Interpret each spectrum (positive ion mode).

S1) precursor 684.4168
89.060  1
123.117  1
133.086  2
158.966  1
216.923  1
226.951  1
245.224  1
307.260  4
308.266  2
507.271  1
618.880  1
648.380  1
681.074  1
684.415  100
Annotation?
Fragments with one fitting formula: 133.086 C6H13O3+, 89.060 C4H9O2+. Possible markers: 133.086 (polyethylene glycol unit), 89.060 (polyethylene glycol unit). No formula scored well. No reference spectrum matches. It comes off at 453 s.

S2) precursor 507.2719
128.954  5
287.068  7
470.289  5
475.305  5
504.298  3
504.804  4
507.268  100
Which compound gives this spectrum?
Composition C29H40NaO6+; not identified further. Another ion of the same compound would help confirm this. It comes off at 455 s.

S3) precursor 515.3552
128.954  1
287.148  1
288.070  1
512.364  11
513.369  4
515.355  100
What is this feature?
Tentative composition C26H52NaO8+. It comes off at 459 s.

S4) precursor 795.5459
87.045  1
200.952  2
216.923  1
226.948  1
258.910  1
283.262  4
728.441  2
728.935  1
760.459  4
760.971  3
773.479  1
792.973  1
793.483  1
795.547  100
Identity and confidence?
Tentative composition C39H80NaO14+. Another ion of the same compound would help confirm this. It comes off at 459 s.

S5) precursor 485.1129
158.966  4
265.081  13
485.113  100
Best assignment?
Tentative composition C23H21F3N2NaO3S+. Another ion of the same compound would help confirm this. Confidence 0.86. It comes off at 461 s.
Fragment ions: 485.113 C23H21F3N2NaO3S+ precursor; 158.966 C4FN2O2S+

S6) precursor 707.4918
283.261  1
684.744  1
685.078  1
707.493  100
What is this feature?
Tentative composition C35H72NaO12+. Another ion of the same compound would help confirm this. It comes off at 462 s.

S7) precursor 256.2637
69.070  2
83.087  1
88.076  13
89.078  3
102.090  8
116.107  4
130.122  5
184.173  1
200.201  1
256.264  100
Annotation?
[M+H]+ of C16H33NO; probably Palmitamide, CCCCCCCCCCCCCCCC(N)=O or a near isomer. This scan alone may not settle the call. Confidence 0.72. It comes off at 467 s.
Fragment ions: 256.264 C16H34NO+ precursor; 200.201 C12H26NO+ loss of C4H8; 130.122 C7H16NO+ loss of C9H18; 116.107 C6H14NO+ loss of C10H20; 102.090 C5H12NO+ loss of C11H22; 88.076 C4H10NO+ loss of C12H24; 69.070 C5H9+ loss of C11H25NO
Ranked candidates for C16H33NO [M+H]+: Palmitamide, CCCCCCCCCCCCCCCC(N)=O 0.37; N-octyloctanamide, CCCCCCCCNC(=O)CCCCCCC 0.23; N-(6-methylheptyl)octanamide, CCCCCCCC(=O)NCCCCCC(C)C 0.08; 6-methyl-N-octylheptanamide, CCCCCCCCNC(=O)CCCCC(C)C 0.06; N-tetradecylacetamide, CCCCCCCCCCCCCCNC(C)=O 0.03; none of these 0.23

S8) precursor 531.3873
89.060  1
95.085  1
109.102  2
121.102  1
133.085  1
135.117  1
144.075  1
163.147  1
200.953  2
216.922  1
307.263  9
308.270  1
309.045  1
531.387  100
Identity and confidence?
Fragments with one fitting formula: 135.117 C10H15+, 95.085 C7H11+. No formula scored well. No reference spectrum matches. It comes off at 471 s.

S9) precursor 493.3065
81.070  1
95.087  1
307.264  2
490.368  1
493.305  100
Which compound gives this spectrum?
Tentative composition C30H41N2O4+. This scan alone may not settle the call. Confidence 0.70. It comes off at 472 s.
Fragment ions: 493.305 C30H41N2O4+ precursor; 307.264 C20H35O2+ loss of C10H6N2O2; 81.070 C6H9+

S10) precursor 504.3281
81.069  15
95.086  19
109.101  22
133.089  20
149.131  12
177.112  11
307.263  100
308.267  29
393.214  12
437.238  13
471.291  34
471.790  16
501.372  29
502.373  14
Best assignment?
Fragments with one fitting formula: 109.101 C8H13+, 95.086 C7H11+. No formula scored well. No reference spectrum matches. It comes off at 473 s.

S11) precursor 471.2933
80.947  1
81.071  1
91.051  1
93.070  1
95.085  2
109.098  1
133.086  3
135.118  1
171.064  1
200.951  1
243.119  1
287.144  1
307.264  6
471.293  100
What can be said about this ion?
Tentative composition C25H43O8+. This scan alone may not settle the call. It comes off at 474 s.

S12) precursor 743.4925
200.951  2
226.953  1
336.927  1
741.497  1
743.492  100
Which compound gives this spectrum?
Composition C38H72NaO12+; not identified further. Another ion of the same compound would help confirm this. It comes off at 480 s.

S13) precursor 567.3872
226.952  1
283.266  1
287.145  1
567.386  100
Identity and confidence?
Ion C30H56NaO8+, likely [M+Na]+ of C30H56O8; structure open. It comes off at 483 s.

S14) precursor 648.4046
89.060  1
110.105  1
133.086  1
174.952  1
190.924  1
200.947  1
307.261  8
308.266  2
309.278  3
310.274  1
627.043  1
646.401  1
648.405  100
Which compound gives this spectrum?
Fragments with one fitting formula: 133.086 C6H13O3+, 89.060 C4H9O2+. No formula scored well. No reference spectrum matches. It comes off at 487 s.

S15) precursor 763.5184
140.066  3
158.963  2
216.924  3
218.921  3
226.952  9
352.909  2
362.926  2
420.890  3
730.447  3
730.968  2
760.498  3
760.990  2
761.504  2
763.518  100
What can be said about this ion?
Tentative composition C38H76NaO13+. This scan alone may not settle the call. It comes off at 494 s.

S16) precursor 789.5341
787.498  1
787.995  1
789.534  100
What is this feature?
Tentative composition C40H78NaO13+. Another ion of the same compound would help confirm this. It comes off at 499 s.

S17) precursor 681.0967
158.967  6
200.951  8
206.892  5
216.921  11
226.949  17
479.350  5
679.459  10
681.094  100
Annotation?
Likely inorganic or metal-containing ion. Confidence 0.65. It comes off at 510 s.

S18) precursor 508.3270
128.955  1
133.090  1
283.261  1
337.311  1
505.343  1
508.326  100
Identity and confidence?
Tentative composition C28H46NO7+. It comes off at 526 s.

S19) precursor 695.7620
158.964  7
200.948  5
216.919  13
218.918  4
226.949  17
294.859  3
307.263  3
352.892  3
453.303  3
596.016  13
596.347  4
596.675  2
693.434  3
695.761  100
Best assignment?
Likely inorganic or metal-containing ion. Confidence 0.80. It comes off at 544 s.

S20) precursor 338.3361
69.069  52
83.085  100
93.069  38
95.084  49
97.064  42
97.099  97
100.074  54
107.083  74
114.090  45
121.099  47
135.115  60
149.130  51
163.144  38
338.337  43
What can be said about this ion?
Fragments with one fitting formula: 93.069 C7H9+. No formula scored well. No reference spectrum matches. It comes off at 550 s.

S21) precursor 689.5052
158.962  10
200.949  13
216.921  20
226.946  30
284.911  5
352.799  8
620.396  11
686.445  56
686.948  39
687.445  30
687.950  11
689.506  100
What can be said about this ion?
Likely inorganic or metal-containing ion. This scan alone may not settle the call. Confidence 0.78. It comes off at 552 s.

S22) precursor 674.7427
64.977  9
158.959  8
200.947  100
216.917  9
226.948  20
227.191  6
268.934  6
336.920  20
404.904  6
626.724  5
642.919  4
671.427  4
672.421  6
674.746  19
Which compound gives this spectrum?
Likely inorganic or metal-containing ion. Confidence 0.80. It comes off at 557 s.

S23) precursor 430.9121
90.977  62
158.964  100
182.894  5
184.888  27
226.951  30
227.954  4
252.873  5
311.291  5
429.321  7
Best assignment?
Reads as salt cluster ion (C6H6O12Na7+). Confidence 0.84. It comes off at 574 s.

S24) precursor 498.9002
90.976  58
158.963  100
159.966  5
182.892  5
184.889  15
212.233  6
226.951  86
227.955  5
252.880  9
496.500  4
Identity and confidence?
Reads as salt cluster ion (C7H3O10F6Na6+). Confidence 0.96. It comes off at 577 s.

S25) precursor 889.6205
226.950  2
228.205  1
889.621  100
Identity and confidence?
Tentative composition C46H90NaO14+. This scan alone may not settle the call. It comes off at 578 s.

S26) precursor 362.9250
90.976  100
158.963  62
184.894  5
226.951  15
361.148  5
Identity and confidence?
Likely inorganic or metal-containing ion. Confidence 0.80. It comes off at 578 s.

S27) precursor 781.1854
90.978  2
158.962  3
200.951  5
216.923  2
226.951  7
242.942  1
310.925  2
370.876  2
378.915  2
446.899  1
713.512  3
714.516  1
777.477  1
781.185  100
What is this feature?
Likely siloxane background ion. This scan alone may not settle the call. Confidence 0.85. It comes off at 588 s.

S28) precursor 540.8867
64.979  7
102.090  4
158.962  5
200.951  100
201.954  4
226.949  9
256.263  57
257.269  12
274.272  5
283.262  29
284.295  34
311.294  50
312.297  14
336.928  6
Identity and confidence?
Likely inorganic or metal-containing ion. Confidence 0.80. It comes off at 589 s.

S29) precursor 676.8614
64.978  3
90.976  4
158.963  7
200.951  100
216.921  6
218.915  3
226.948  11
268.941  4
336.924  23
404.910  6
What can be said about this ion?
Likely inorganic or metal-containing ion. Confidence 0.80. It comes off at 599 s.

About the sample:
Source given for the study: Marine Sediment
Instrument: impact
Material: marine reef sediment
Extract: 50% methanol
Method: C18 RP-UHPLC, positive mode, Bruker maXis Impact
Project: SEED Sediment Samples Dec 2018
Keywords: Marine Sediment, Reef, Soil
Accession: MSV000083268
